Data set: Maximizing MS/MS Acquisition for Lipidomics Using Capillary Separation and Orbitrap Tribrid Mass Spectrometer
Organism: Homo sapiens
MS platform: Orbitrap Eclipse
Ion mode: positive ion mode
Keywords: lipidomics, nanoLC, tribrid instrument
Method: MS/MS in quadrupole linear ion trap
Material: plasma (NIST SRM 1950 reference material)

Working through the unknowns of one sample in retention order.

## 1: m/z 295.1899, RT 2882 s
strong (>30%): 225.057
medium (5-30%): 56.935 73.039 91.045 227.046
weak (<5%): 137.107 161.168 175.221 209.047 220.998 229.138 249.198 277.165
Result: Reads as siloxane background ion. This scan alone may not settle the call. Confidence 0.93.

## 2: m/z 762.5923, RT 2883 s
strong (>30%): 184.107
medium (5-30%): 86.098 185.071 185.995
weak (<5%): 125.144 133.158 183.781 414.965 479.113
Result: Tentative composition C42H83NO8P+. What was isolated is the M+2 isotope of that ion.

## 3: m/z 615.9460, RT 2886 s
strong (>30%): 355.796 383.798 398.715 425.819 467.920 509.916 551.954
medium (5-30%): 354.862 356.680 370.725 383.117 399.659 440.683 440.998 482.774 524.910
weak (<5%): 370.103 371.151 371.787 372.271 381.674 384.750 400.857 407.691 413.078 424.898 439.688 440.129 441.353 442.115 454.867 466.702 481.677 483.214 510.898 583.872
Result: Reads as inorganic or metal-containing ion. Confidence 0.65.

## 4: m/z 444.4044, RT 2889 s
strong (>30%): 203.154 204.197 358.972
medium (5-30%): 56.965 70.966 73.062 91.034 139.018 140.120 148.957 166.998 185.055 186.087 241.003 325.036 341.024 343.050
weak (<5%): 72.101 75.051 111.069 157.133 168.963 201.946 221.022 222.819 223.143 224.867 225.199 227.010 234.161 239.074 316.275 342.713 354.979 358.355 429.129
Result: Tentative composition C26H54NO4+. Some main peaks are unassigned, so the spectrum may be mixed.

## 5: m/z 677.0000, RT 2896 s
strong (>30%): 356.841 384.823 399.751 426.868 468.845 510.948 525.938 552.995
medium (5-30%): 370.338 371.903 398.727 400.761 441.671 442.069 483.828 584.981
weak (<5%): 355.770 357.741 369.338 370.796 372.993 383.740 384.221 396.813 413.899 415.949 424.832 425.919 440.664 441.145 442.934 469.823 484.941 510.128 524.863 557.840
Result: Reads as inorganic or metal-containing ion. Confidence 0.65.

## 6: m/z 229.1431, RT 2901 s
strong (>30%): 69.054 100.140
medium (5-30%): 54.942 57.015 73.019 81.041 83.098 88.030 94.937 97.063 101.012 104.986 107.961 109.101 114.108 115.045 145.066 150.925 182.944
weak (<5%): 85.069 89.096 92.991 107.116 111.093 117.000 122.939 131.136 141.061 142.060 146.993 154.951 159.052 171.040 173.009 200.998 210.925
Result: Tentative composition C12H21O4+. This ion alone may not settle the call.

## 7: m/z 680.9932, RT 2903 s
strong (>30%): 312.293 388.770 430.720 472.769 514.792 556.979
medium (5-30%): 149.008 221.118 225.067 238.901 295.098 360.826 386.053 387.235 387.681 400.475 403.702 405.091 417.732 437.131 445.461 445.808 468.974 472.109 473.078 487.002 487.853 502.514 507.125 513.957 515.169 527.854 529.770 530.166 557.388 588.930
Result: Reads as inorganic or metal-containing ion. Confidence 0.65.

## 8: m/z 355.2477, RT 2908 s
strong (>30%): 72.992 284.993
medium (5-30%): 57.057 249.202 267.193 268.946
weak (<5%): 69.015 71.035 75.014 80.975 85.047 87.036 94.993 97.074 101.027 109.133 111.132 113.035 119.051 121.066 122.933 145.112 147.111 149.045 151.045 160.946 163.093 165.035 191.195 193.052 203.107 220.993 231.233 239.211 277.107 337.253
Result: Tentative composition C20H35O5+. This ion alone may not settle the call. Some main peaks are unassigned, so the spectrum may be mixed.

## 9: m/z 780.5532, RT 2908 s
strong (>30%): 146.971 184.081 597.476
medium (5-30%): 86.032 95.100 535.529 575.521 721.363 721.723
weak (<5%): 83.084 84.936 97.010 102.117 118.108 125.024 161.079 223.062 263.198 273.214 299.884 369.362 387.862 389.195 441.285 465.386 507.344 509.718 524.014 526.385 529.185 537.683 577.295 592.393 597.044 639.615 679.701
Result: Tentative composition C44H79NO8P+. This scan alone may not settle the call.

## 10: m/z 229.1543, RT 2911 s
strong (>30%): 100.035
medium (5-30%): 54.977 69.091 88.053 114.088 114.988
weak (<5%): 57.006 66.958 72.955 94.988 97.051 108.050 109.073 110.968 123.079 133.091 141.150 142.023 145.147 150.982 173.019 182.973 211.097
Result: Tentative composition C11H21N2O3+. This scan alone may not settle the call. Some main peaks are unassigned, so the spectrum may be mixed.

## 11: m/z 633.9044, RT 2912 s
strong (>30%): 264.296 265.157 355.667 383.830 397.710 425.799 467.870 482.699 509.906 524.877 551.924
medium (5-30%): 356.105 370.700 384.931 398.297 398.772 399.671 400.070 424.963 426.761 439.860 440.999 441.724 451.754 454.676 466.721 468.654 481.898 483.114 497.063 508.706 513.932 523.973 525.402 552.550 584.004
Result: Reads as inorganic or metal-containing ion. Confidence 0.65.

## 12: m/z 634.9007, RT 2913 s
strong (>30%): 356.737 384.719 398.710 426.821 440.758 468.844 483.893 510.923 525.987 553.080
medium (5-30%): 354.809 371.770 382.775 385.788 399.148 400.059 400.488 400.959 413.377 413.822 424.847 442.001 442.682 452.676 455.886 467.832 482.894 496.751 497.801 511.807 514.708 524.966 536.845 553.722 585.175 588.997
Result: Reads as inorganic or metal-containing ion. Confidence 0.65.

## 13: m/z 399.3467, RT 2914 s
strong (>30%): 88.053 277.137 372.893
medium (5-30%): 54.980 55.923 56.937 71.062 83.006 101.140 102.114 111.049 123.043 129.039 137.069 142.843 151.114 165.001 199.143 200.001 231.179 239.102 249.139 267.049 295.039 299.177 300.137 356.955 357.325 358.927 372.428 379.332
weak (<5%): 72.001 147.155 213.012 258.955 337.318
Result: Tentative composition C24H47O4+. Some main peaks are unassigned, so the spectrum may be mixed.

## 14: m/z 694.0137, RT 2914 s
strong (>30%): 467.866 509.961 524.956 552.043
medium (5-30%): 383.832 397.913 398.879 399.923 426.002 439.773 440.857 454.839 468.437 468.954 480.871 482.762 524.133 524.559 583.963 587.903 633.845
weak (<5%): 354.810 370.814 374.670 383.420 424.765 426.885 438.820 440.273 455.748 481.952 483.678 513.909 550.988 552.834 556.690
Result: Reads as inorganic or metal-containing ion. Confidence 0.65.

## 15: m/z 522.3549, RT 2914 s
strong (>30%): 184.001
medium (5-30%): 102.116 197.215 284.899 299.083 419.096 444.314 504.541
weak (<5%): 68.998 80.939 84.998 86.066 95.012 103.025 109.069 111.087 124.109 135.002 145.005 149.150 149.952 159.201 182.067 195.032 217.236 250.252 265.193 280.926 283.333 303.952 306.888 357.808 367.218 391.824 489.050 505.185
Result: Main product ions: 184.001 C3H7NO6P+, 95.012 C5H3O2+. Tentative composition C26H53NO7P+. Confidence 0.84.

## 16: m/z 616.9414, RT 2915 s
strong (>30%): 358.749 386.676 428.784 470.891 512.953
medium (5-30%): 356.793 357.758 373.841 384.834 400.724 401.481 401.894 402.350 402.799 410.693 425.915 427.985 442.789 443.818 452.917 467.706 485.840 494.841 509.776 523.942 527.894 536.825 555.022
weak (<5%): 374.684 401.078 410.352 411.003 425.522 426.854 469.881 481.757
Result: Reads as inorganic or metal-containing ion. Confidence 0.65.
